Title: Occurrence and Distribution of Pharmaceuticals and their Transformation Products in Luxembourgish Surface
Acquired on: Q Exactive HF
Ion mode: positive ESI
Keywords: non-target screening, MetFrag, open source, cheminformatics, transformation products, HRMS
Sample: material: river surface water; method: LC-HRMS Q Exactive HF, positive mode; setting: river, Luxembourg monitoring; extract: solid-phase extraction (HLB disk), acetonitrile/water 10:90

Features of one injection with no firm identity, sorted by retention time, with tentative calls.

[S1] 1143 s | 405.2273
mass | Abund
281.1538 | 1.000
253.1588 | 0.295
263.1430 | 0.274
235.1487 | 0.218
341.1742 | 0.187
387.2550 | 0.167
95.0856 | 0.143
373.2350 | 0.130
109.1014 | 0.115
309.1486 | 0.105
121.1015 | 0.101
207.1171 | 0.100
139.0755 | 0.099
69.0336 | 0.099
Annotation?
Ion C23H33O6+, likely [M+H]+ of C23H32O6; structure open.

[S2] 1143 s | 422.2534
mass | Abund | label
404.2232 | 1.000 | 
95.0859 | 0.898 | C7H11+
277.1219 | 0.874 | 
341.1750 | 0.688 | C21H25O4+ loss of C2H11NO2
324.3627 | 0.560 | 
236.0676 | 0.538 | C12H12O5+•
107.0857 | 0.516 | C8H11+
341.0922 | 0.431 | 
131.0865 | 0.428 | C10H11+
Best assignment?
Tentative composition C23H36NO6+. Another ion of the same compound would help confirm this. Confidence 0.78.

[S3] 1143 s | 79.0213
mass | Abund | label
79.0213 | 1.000 | precursor
63.9979 | 0.642 | 
61.0109 | 0.220 | C2H5S+ loss of H2O
62.0187 | 0.055 | 
62.9901 | 0.023 | 
Identity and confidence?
C2H6OS, seen as [M+H]+; assigned to Dimethyl sulfoxide, C[S+](C)[O-]. Confidence 0.90.
Ranked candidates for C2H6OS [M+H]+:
  Dimethyl sulfoxide, C[S+](C)[O-]: 0.90
  none of these: 0.10

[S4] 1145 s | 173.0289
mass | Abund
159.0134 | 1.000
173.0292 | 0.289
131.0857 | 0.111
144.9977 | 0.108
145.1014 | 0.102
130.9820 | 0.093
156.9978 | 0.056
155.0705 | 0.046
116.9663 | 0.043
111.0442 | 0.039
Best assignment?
Neutral losses: C2H4 to 144.9977.

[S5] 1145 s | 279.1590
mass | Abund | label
95.0858 | 1.000 | C7H11+ loss of C9H12O4
81.0700 | 0.955 | C6H9+ loss of C10H14O4
109.1014 | 0.904 | C8H13+ loss of C8H10O4
261.1852 | 0.829 | 
251.1436 | 0.711 | 
121.1017 | 0.709 | C9H13+ loss of C7H10O4
135.1171 | 0.668 | C10H15+ loss of C6H8O4
223.0760 | 0.653 | 
149.0237 | 0.646 | C8H5O3+ loss of C8H18O
107.0857 | 0.621 | C8H11+ loss of C8H12O4
145.1015 | 0.584 | C11H13+ loss of C5H10O4
247.1687 | 0.546 | 
123.1171 | 0.541 | C9H15+ loss of C7H8O4
57.0702 | 0.539 | C4H9+
Identity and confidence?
Ion C16H23O4+, likely [M+H]+ of C16H22O4; structure open. Confidence 0.85.
Ranked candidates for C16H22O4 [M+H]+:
  Dibutyl phthalate, CCCCOC(=O)c1ccccc1C(=O)OCCCC: 0.16
  Diisobutyl phthalate, CC(C)COC(=O)c1ccccc1C(=O)OCC(C)C: 0.04
  MEHP, CCCCC(CC)COC(=O)c1ccccc1C(=O)O: 0.03
  none of these: 0.77

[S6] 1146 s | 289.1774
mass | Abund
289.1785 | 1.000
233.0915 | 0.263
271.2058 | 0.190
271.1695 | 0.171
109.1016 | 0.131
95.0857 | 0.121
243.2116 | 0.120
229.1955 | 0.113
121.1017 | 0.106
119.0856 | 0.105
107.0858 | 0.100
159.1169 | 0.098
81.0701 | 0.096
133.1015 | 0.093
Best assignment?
By mass alone: 133.1015 C10H13+, 121.1017 C9H13+, 119.0856 C9H11+, 109.1016 C8H13+, 107.0858 C8H11+, 95.0857 C7H11+, 81.0701 C6H9+.

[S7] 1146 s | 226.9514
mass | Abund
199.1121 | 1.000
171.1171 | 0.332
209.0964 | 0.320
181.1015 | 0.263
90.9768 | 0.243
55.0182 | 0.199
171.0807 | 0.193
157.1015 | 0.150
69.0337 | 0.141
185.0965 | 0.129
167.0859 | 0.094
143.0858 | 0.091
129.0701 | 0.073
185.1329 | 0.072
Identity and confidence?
Likely salt cluster ion: C3HO4F3Na3+. A better scan would help confirm this. Confidence 0.95.

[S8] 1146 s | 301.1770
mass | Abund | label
301.1783 | 1.000 | precursor
287.1645 | 0.259 | 
269.1539 | 0.145 | 
255.2109 | 0.130 | 
245.0786 | 0.128 | 
283.1694 | 0.116 | 
283.2061 | 0.096 | 
109.1014 | 0.086 | C8H13+ loss of C9H13NaO3
95.0857 | 0.083 | C7H11+
241.1957 | 0.083 | 
133.1011 | 0.075 | C10H13+ loss of C7H13NaO3
121.1015 | 0.071 | C9H13+ loss of C8H13NaO3
241.1587 | 0.071 | C17H21O+ loss of H5NaO2
255.1748 | 0.063 | 
Which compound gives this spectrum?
Tentative composition C17H26NaO3+. May be an in-source fragment. Confidence 0.86.

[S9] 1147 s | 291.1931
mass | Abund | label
291.1938 | 1.000 | precursor
133.0650 | 0.473 | C9H9O+ loss of C7H19NaO2
273.1838 | 0.318 | C16H26NaO2+ loss of H2O
259.1329 | 0.258 | 
273.2211 | 0.154 | 
95.0857 | 0.147 | C7H11+ loss of C9H17NaO3
109.1014 | 0.135 | C8H13+ loss of C8H15NaO3
259.1674 | 0.135 | C15H24NaO2+ loss of CH4O
273.1480 | 0.131 | 
121.1013 | 0.126 | C9H13+ loss of C7H15NaO3
123.1171 | 0.104 | C9H15+ loss of C7H13NaO3
81.0701 | 0.102 | C6H9+
149.1328 | 0.092 | C11H17+ loss of C5H11NaO3
107.0858 | 0.089 | C8H11+ loss of C8H17NaO3
What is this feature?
Tentative composition C16H28NaO3+. Confidence 0.77.

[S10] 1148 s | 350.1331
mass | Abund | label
350.1336 | 1.000 | precursor
271.1482 | 0.236 | C16H18FN3+•
270.1403 | 0.183 | C16H17FN3+ loss of CH4O2S
243.1169 | 0.077 | C11H19N2O2S+ loss of C6H2FN
272.1561 | 0.067 | C16H19FN3+ loss of CH2O2S
256.1242 | 0.013 | C15H15FN3+ loss of C2H6O2S
242.1096 | 0.009 | 
Which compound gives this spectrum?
Ion C17H21FN3O2S+, likely [M+H]+ of C17H20FN3O2S; structure open. Confidence 0.74.
Ranked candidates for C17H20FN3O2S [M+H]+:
  C=Cc1c(-c2ccc(F)cc2)nc(N(C)S(C)(=O)=O)nc1C(C)C: 0.27
  none of these: 0.73

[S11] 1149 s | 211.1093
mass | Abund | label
98.9844 | 1.000 | H4O4P+ loss of C8H16
211.1123 | 0.113 | 
169.1016 | 0.056 | 
155.0859 | 0.034 | 
Best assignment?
Tentatively Di-n-butyl phosphate, CCCCOP(=O)(O)OCCCC or a related isomer (C8H19O4P, [M+H]+). Confidence 0.60.
Ranked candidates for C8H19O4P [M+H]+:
  Di-n-butyl phosphate, CCCCOP(=O)(O)OCCCC: 0.46
  bis(2-methylpropyl) hydrogen phosphate, CC(C)COP(=O)(O)OCC(C)C: 0.09
  none of these: 0.45

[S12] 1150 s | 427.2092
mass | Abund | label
427.2092 | 1.000 | precursor
210.0865 | 0.132 | 
110.0340 | 0.076 | 
123.0417 | 0.038 | C5H8NaO2+
309.1311 | 0.032 | C14H22NaO6+ loss of C9H10
409.2354 | 0.031 | 
95.0856 | 0.021 | C7H11+
107.0857 | 0.017 | C8H11+
409.2725 | 0.017 | 
135.1170 | 0.016 | C10H15+
121.1013 | 0.016 | C9H13+
147.1169 | 0.016 | C11H15+
133.1011 | 0.015 | C10H13+
109.1014 | 0.014 | C8H13+
What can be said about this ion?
Ion C23H32NaO6+, likely [M+Na]+ of C23H32O6; structure open. Confidence 0.76.

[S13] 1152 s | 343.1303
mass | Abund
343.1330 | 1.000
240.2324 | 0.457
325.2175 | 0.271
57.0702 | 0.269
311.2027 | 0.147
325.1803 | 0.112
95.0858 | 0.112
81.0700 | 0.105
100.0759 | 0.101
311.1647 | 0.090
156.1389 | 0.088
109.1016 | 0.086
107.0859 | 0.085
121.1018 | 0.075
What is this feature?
By mass alone: 121.1018 C9H13+, 109.1016 C8H13+, 107.0859 C8H11+, 100.0759 C5H10NO+, 95.0858 C7H11+, 81.0700 C6H9+, 57.0702 C4H9+.

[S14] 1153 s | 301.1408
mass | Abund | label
301.1417 | 1.000 | precursor
287.1645 | 0.200 | 
255.2109 | 0.171 | 
241.1586 | 0.128 | 
283.2060 | 0.114 | 
269.1537 | 0.110 | 
109.1015 | 0.106 | C8H13+ loss of C8H9NaO4
283.1690 | 0.104 | 
133.1013 | 0.083 | C10H13+ loss of C6H9NaO4
95.0858 | 0.076 | C7H11+
241.1955 | 0.073 | 
135.1169 | 0.068 | C10H15+ loss of C6H7NaO4
131.0856 | 0.067 | C10H11+ loss of C6H11NaO4
147.1170 | 0.065 | C11H15+ loss of C5H7NaO4
Annotation?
Tentative composition C16H22NaO4+. A better scan would help confirm this. Confidence 0.82.

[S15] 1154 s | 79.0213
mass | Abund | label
79.0212 | 1.000 | precursor
63.9979 | 0.629 | 
61.0108 | 0.219 | C2H5S+ loss of H2O
62.0187 | 0.053 | 
62.9901 | 0.024 | 
Identity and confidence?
C2H6OS, seen as [M+H]+; assigned to Dimethyl sulfoxide, C[S+](C)[O-]. Confidence 0.90.
Ranked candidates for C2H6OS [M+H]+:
  Dimethyl sulfoxide, C[S+](C)[O-]: 0.90
  none of these: 0.10

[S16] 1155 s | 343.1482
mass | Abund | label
343.1499 | 1.000 | precursor
57.0702 | 0.520 | C4H9+
156.1386 | 0.183 | C9H18NO+ loss of C5H10NNaOS2
100.0759 | 0.182 | C5H10NO+
240.2323 | 0.059 | 
187.0099 | 0.057 | 
243.0724 | 0.057 | 
325.2187 | 0.024 | 
72.0445 | 0.023 | C3H6NO+
311.2024 | 0.023 | 
95.0857 | 0.018 | 
109.1014 | 0.018 | 
Which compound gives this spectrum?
Ion C14H28N2NaO2S2+, likely [M+Na]+ of C14H28N2O2S2; structure open. Confidence 0.79.
Ranked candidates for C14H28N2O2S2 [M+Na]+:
  CCCCN(CCCC)C(=O)SSC(=O)N(CC)CC (in silico): 0.20
  none of these: 0.80

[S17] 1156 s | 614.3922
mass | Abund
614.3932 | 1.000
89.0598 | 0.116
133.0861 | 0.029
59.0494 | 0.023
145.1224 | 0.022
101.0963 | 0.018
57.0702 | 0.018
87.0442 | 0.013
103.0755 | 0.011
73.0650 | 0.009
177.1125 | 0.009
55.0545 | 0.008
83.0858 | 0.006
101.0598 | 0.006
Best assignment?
By mass alone: 145.1224 C8H17O2+, 133.0861 C6H13O3+, 103.0755 C5H11O2+, 101.0963 C6H13O+, 101.0598 C5H9O2+, 89.0598 C4H9O2+, 87.0442 C4H7O2+, 83.0858 C6H11+, 73.0650 C4H9O+, 59.0494 C3H7O+, 57.0702 C4H9+, 55.0545 C4H7+. Often a marker: 133.0861 (polyethylene glycol unit), 89.0598 (polyethylene glycol unit); isomers are possible. Candidate ion formulas, none certain: C32H56NO10+ (100% of fragment height).

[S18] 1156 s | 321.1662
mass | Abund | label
57.0702 | 1.000 | C4H9+
100.0759 | 0.484 | C5H10NO+
156.1387 | 0.453 | C9H18NO+ loss of C5H11NOS2
95.0857 | 0.112 | C7H11+
109.1014 | 0.103 | C8H13+
123.1169 | 0.093 | C9H15+ loss of C5H14N2O2S2
72.0445 | 0.086 | C3H6NO+
275.1799 | 0.080 | C13H27N2O2S+ loss of CH2S
81.0702 | 0.077 | C6H9+
289.1785 | 0.074 | 
303.1942 | 0.067 | 
303.2319 | 0.064 | 
261.1642 | 0.062 | C12H25N2O2S+ loss of C2H4S
303.1744 | 0.062 | 
Which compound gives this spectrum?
Ion C14H29N2O2S2+, likely [M+H]+ of C14H28N2O2S2; structure open. Another ion of the same compound would help confirm this. Confidence 0.75.

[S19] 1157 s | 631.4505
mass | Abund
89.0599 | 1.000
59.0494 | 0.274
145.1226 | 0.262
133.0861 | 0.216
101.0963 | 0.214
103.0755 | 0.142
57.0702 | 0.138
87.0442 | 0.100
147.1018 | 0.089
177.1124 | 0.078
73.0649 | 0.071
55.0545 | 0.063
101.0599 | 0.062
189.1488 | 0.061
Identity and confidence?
By mass alone: 147.1018 C7H15O3+, 145.1226 C8H17O2+, 133.0861 C6H13O3+, 103.0755 C5H11O2+, 101.0963 C6H13O+, 101.0599 C5H9O2+, 89.0599 C4H9O2+, 87.0442 C4H7O2+, 73.0649 C4H9O+, 59.0494 C3H7O+, 57.0702 C4H9+, 55.0545 C4H7+. Often a marker: 133.0861 (polyethylene glycol unit), 89.0599 (polyethylene glycol unit); isomers are possible.

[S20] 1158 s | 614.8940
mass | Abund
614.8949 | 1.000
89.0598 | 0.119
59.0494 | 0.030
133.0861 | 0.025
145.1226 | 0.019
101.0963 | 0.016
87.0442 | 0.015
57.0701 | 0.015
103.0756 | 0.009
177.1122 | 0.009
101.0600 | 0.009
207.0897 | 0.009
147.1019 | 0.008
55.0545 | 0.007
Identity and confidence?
By mass alone: 147.1019 C7H15O3+, 145.1226 C8H17O2+, 133.0861 C6H13O3+, 103.0756 C5H11O2+, 101.0963 C6H13O+, 101.0600 C5H9O2+, 89.0598 C4H9O2+, 87.0442 C4H7O2+, 59.0494 C3H7O+, 57.0701 C4H9+, 55.0545 C4H7+. Often a marker: 133.0861 (polyethylene glycol unit), 89.0598 (polyethylene glycol unit); isomers are possible.

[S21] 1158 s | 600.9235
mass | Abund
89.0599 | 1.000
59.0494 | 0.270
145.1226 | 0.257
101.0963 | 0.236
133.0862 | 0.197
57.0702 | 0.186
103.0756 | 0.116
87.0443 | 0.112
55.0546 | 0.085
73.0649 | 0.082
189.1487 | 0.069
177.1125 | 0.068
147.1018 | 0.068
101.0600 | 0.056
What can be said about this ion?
By mass alone: 147.1018 C7H15O3+, 145.1226 C8H17O2+, 133.0862 C6H13O3+, 103.0756 C5H11O2+, 101.0963 C6H13O+, 101.0600 C5H9O2+, 89.0599 C4H9O2+, 87.0443 C4H7O2+, 73.0649 C4H9O+, 59.0494 C3H7O+, 57.0702 C4H9+, 55.0546 C4H7+. Often a marker: 133.0862 (polyethylene glycol unit), 89.0599 (polyethylene glycol unit); isomers are possible.

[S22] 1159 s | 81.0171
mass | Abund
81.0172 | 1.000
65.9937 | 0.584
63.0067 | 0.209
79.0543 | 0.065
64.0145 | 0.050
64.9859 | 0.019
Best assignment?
Neutral losses: H2O to 63.0067.

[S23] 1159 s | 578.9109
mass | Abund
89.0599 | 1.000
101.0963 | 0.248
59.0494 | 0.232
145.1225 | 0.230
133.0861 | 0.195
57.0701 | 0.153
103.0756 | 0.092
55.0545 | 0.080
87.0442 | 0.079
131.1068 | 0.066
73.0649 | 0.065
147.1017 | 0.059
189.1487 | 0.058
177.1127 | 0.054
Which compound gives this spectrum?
By mass alone: 147.1017 C7H15O3+, 145.1225 C8H17O2+, 133.0861 C6H13O3+, 131.1068 C7H15O2+, 103.0756 C5H11O2+, 101.0963 C6H13O+, 89.0599 C4H9O2+, 87.0442 C4H7O2+, 73.0649 C4H9O+, 59.0494 C3H7O+, 57.0701 C4H9+, 55.0545 C4H7+. Often a marker: 133.0861 (polyethylene glycol unit), 89.0599 (polyethylene glycol unit); isomers are possible.

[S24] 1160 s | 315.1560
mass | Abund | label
187.1120 | 1.000 | C13H15O+ loss of C4H9NaO3
315.1573 | 0.238 | precursor
269.1902 | 0.189 | 
189.0161 | 0.175 | C8H6NaO4+ loss of C9H18
301.1803 | 0.138 | 
297.1851 | 0.133 | 
283.1692 | 0.120 | 
227.1436 | 0.076 | C16H19O+ loss of CH5NaO3
95.0857 | 0.074 | C7H11+
199.1119 | 0.073 | C14H15O+ loss of C3H9NaO3
171.0059 | 0.063 | 
81.0699 | 0.059 | C6H9+
109.1012 | 0.059 | C8H13+
121.1014 | 0.055 | C9H13+ loss of C8H11NaO4
What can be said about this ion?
Ion C17H24NaO4+, likely [M+Na]+ of C17H24O4; structure open. A better scan would help confirm this. Confidence 0.87.

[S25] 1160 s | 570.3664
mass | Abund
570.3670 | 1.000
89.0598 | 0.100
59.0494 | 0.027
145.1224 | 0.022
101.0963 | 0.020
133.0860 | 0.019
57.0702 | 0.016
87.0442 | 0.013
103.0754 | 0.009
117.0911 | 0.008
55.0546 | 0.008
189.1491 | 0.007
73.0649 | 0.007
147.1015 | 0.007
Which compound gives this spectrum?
By mass alone: 145.1224 C8H17O2+, 133.0860 C6H13O3+, 117.0911 C6H13O2+, 103.0754 C5H11O2+, 101.0963 C6H13O+, 89.0598 C4H9O2+, 87.0442 C4H7O2+, 73.0649 C4H9O+, 59.0494 C3H7O+, 57.0702 C4H9+, 55.0546 C4H7+. Often a marker: 133.0860 (polyethylene glycol unit), 89.0598 (polyethylene glycol unit); isomers are possible. Candidate ion formulas, none certain: C30H52NO9+ (100% of fragment height).

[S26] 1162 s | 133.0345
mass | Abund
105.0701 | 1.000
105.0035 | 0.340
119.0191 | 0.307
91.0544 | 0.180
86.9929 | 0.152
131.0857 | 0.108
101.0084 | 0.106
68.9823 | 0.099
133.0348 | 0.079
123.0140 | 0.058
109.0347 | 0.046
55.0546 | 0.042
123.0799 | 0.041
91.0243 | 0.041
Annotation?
Likely magnesium adduct ion: MgC3H9O4+. Confidence 0.83.

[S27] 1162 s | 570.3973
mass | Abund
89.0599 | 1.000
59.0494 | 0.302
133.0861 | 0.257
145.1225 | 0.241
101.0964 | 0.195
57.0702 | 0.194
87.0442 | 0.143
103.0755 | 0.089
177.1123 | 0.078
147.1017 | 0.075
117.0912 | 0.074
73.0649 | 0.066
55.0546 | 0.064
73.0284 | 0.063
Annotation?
By mass alone: 147.1017 C7H15O3+, 145.1225 C8H17O2+, 133.0861 C6H13O3+, 117.0912 C6H13O2+, 103.0755 C5H11O2+, 101.0964 C6H13O+, 89.0599 C4H9O2+, 87.0442 C4H7O2+, 73.0649 C4H9O+, 73.0284 C3H5O2+, 59.0494 C3H7O+, 57.0702 C4H9+, 55.0546 C4H7+. Often a marker: 133.0861 (polyethylene glycol unit), 89.0599 (polyethylene glycol unit); isomers are possible.

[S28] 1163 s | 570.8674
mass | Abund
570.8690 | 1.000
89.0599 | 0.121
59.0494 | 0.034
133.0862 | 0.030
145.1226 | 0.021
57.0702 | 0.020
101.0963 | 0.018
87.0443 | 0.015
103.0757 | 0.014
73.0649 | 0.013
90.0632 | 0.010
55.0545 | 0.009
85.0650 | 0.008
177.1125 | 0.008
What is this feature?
By mass alone: 145.1226 C8H17O2+, 133.0862 C6H13O3+, 103.0757 C5H11O2+, 101.0963 C6H13O+, 89.0599 C4H9O2+, 87.0443 C4H7O2+, 85.0650 C5H9O+, 73.0649 C4H9O+, 59.0494 C3H7O+, 57.0702 C4H9+, 55.0545 C4H7+. Often a marker: 133.0862 (polyethylene glycol unit), 89.0599 (polyethylene glycol unit); isomers are possible.

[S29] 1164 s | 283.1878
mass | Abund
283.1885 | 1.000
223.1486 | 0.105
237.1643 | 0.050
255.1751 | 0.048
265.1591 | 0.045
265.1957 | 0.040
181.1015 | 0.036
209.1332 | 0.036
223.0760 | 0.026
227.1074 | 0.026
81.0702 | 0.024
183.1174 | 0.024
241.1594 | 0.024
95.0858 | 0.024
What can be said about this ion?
By mass alone: 81.0702 C6H9+.
